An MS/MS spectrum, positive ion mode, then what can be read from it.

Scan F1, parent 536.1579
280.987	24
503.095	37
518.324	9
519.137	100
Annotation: Reads as siloxane background ion. This scan alone may not settle the call. Observed at 427 s.

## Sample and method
Species: Homo sapiens
MS platform: LTQ Orbitrap Velos
Extract: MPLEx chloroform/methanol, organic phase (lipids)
Treatment: pandemic H1N1 influenza virus (Cal04)
Method: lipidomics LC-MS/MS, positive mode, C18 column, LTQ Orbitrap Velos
Time: 0 h
Material: cultured lung cells, lipid extract
Strain: Calu-3
Title: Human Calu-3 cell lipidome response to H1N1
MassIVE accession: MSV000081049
